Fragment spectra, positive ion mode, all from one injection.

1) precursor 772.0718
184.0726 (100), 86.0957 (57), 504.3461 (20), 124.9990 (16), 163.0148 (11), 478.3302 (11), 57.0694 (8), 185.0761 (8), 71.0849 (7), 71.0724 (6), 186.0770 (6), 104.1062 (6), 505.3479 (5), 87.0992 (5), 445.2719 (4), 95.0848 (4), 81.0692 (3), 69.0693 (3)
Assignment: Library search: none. Formula: undetermined. By mass alone: 104.1062 C5H14NO+, 86.0957 C5H12N+, 71.0849 C5H11+, 57.0694 C4H9+. tR 14.6 min.

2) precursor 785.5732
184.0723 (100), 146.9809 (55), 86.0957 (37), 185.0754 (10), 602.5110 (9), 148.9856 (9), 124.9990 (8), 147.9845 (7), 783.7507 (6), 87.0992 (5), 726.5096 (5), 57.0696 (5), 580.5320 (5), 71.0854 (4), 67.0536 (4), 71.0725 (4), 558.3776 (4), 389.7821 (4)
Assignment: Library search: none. Formula: undetermined. By mass alone: 86.0957 C5H12N+, 57.0696 C4H9+. tR 14.6 min.

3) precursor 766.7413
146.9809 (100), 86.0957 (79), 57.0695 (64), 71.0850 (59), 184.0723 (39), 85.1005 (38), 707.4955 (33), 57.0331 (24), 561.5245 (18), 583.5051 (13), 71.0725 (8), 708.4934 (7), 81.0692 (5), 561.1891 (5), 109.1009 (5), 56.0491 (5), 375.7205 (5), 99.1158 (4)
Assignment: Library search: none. Formula: undetermined. By mass alone: 86.0957 C5H12N+, 85.1005 C6H13+, 81.0692 C6H9+, 71.0850 C5H11+, 57.0695 C4H9+, 57.0331 C3H5O+. tR 14.6 min.

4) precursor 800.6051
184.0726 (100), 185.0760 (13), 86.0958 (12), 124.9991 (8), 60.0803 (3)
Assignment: Ion formula probably C45H85NO8P+. tR 14.6 min.

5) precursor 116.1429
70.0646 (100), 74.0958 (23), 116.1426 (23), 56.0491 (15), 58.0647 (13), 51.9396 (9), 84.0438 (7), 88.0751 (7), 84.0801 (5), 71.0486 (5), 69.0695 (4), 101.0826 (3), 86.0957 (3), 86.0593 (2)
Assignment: Ion formula probably C7H18N+. Some main peaks are unassigned, so the spectrum may be mixed. tR 14.6 min.

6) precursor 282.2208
282.2204 (100, C20H28N+ precursor), 134.0954 (29, C9H12N+), 211.1343 (6, C15H17N+•), 57.0693 (4, C4H9+ (piece *C(C)(C)C)), 270.9922 (4), 158.8087 (3)
Assignment: [M+H]+ of C20H27N, probably DBDPA, CC(C)(C)c1ccc(Nc2ccc(C(C)(C)C)cc2)cc1. Likely class: Benzene and substituted derivatives. (p = 0.81). tR 14.6 min.
Structure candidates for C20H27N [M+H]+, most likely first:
- DBDPA, CC(C)(C)c1ccc(Nc2ccc(C(C)(C)C)cc2)cc1: 0.81
- other: 0.19

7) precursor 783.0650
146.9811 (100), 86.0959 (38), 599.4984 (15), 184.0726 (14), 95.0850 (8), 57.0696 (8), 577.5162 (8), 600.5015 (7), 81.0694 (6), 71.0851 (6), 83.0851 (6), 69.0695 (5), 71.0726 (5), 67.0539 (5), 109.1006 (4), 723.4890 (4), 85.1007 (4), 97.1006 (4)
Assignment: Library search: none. Formula: undetermined. By mass alone: 95.0850 C7H11+, 86.0959 C5H12N+, 83.0851 C6H11+, 81.0694 C6H9+, 71.0851 C5H11+, 57.0696 C4H9+. tR 14.7 min.

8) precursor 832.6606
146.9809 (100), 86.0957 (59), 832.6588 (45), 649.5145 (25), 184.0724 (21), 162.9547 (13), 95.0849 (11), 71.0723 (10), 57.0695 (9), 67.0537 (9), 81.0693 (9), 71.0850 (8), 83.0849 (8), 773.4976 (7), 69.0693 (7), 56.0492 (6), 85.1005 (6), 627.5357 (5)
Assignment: Ion formula probably C48H91NNaO8+. This ion alone may not settle the call. tR 14.7 min.

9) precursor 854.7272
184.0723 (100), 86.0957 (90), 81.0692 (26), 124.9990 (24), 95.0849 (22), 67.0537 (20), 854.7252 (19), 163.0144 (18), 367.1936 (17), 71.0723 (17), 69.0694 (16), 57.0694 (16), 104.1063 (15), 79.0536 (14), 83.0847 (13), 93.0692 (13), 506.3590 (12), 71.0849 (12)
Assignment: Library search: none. Formula: undetermined. By mass alone: 104.1063 C5H14NO+, 95.0849 C7H11+, 93.0692 C7H9+, 86.0957 C5H12N+, 83.0847 C6H11+, 81.0692 C6H9+, 79.0536 C6H7+, 71.0849 C5H11+, 69.0694 C5H9+, 67.0537 C5H7+, 57.0694 C4H9+. tR 14.9 min.

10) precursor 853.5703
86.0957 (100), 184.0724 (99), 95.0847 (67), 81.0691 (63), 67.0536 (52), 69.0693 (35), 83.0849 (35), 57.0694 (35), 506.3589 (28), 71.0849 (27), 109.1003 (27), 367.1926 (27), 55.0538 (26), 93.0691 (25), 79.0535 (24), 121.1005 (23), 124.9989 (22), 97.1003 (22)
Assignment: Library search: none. Formula: undetermined. By mass alone: 121.1005 C9H13+, 109.1003 C8H13+, 97.1003 C7H13+, 95.0847 C7H11+, 93.0691 C7H9+, 86.0957 C5H12N+, 83.0849 C6H11+, 81.0691 C6H9+, 79.0535 C6H7+, 71.0849 C5H11+, 69.0693 C5H9+, 67.0536 C5H7+, 57.0694 C4H9+, 55.0538 C4H7+. tR 14.9 min.

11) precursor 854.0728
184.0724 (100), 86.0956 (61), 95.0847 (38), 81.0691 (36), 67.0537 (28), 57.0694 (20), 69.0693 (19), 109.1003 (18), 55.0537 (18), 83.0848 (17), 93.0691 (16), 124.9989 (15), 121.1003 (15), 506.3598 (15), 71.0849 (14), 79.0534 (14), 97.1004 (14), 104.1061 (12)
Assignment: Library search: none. Formula: undetermined. By mass alone: 121.1003 C9H13+, 109.1003 C8H13+, 104.1061 C5H14NO+, 97.1004 C7H13+, 95.0847 C7H11+, 93.0691 C7H9+, 86.0956 C5H12N+, 83.0848 C6H11+, 81.0691 C6H9+, 79.0534 C6H7+, 71.0849 C5H11+, 69.0693 C5H9+, 67.0537 C5H7+, 57.0694 C4H9+, 55.0537 C4H7+. tR 14.9 min.

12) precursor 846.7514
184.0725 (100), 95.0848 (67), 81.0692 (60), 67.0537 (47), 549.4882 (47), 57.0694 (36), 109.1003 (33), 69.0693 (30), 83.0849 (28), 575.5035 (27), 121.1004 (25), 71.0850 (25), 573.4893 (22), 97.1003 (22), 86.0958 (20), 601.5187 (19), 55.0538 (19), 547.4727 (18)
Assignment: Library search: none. Formula: undetermined. By mass alone: 121.1004 C9H13+, 109.1003 C8H13+, 97.1003 C7H13+, 95.0848 C7H11+, 86.0958 C5H12N+, 83.0849 C6H11+, 81.0692 C6H9+, 71.0850 C5H11+, 69.0693 C5H9+, 67.0537 C5H7+, 57.0694 C4H9+, 55.0538 C4H7+. tR 14.9 min.

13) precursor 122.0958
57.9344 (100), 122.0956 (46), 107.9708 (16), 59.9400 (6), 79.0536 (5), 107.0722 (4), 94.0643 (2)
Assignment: Ion formula probably C8H12N+. Some main peaks are unassigned, so the spectrum may be mixed. tR 15.0 min.

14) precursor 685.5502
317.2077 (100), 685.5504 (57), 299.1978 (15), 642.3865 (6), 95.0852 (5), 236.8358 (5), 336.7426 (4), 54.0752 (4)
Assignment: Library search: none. Formula candidates: C40H78O6P+ (score 0.68, explains 65%); C42H73N2O5+ (score 0.09, explains 65%). The first would be C40H77O6P as [M+H]+. If C40H78O6P+: assigned ions: 317.2077 C20H29O3+, 299.1978 C20H27O2+, 95.0852 C7H11+. tR 15.0 min.

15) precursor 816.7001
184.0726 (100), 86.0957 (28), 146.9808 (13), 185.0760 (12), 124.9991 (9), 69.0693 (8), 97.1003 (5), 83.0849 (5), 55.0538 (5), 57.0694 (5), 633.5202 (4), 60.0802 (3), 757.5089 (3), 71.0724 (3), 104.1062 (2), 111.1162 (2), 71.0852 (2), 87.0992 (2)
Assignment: Tentatively the lipid SM 42:1;O2 (C47H95N2O6P, [M+H]+). What was isolated is the M+1 isotope of that ion. (p = 0.69). tR 15.0 min.

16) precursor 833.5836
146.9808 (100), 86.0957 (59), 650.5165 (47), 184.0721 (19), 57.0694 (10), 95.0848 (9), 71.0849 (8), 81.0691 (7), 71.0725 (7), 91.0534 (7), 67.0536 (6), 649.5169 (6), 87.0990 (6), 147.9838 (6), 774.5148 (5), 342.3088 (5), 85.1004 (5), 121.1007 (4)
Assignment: Ion formula probably C48H83NO8P+. What was isolated is the M+1 isotope of that ion. tR 15.0 min.

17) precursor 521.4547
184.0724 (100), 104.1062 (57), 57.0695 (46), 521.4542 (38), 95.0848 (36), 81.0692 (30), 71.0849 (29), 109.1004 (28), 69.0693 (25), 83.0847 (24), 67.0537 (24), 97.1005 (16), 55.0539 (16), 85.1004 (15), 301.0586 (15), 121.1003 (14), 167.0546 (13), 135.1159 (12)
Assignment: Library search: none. Formula: undetermined. By mass alone: 135.1159 C10H15+, 121.1003 C9H13+, 109.1004 C8H13+, 104.1062 C5H14NO+, 97.1005 C7H13+, 95.0848 C7H11+, 85.1004 C6H13+, 83.0847 C6H11+, 81.0692 C6H9+, 71.0849 C5H11+, 69.0693 C5H9+, 67.0537 C5H7+, 57.0695 C4H9+, 55.0539 C4H7+. tR 15.0 min.

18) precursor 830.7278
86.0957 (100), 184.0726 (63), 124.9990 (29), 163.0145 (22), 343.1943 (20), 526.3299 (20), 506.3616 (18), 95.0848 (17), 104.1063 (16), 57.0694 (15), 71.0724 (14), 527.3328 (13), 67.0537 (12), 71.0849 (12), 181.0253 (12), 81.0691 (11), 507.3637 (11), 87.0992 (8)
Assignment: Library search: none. Formula: undetermined. By mass alone: 104.1063 C5H14NO+, 95.0848 C7H11+, 86.0957 C5H12N+, 81.0691 C6H9+, 71.0849 C5H11+, 67.0537 C5H7+, 57.0694 C4H9+. tR 15.1 min.

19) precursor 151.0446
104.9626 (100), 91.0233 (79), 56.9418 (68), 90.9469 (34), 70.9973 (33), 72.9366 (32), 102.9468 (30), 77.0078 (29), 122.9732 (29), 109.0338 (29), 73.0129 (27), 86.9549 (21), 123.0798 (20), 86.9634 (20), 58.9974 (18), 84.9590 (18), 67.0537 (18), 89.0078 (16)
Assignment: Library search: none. Formula: undetermined. Mass differences fit C2H2O to 109.0338, C2H4O2 to 91.0233. tR 15.2 min.

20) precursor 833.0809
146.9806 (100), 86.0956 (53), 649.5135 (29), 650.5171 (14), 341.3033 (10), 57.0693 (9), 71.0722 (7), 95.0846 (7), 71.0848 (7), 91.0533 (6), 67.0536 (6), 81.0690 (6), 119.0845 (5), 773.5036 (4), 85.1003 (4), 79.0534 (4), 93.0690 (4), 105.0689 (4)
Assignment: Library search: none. Formula: undetermined. By mass alone: 95.0846 C7H11+, 91.0533 C7H7+, 86.0956 C5H12N+, 81.0690 C6H9+, 71.0848 C5H11+, 67.0536 C5H7+, 57.0693 C4H9+. tR 15.2 min.

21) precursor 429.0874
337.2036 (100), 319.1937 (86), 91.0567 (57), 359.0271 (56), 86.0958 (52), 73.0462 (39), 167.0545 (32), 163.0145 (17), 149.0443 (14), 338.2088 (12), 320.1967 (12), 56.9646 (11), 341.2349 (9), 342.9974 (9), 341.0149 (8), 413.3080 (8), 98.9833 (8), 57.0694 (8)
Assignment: Reads as metal adduct ion. (p = 0.78). tR 15.4 min.

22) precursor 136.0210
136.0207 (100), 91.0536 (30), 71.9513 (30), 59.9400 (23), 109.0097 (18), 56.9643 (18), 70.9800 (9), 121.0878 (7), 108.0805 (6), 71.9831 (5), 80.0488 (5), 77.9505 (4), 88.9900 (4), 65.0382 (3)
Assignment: Ion formula probably C7H6NS+. This spectrum alone may not be enough to confirm it. tR 15.4 min.

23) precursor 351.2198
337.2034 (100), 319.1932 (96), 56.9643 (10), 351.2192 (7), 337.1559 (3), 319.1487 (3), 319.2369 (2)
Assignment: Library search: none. Formula candidates: C18H31N4OS+ (score 0.09, explains 65%). Mass differences fit CH4O to 319.1932. tR 15.4 min.

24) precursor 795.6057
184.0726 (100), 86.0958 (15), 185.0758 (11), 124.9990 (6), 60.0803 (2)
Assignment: Likely the lipid PC O-38:5 (C46H84NO7P, [M+H]+). What was isolated is the M+1 isotope of that ion. (p = 0.90). tR 15.5 min.

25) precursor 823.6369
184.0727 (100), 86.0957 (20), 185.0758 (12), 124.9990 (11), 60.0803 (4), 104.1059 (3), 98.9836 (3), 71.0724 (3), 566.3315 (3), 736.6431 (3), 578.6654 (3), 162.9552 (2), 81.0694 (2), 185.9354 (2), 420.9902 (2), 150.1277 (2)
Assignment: Tentatively the lipid PC O-40:5 (C48H88NO7P, [M+H]+). What was isolated is the M+1 isotope of that ion. (p = 0.64). tR 15.5 min.

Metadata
Instrument: Orbitrap Fusion Lumos
Sample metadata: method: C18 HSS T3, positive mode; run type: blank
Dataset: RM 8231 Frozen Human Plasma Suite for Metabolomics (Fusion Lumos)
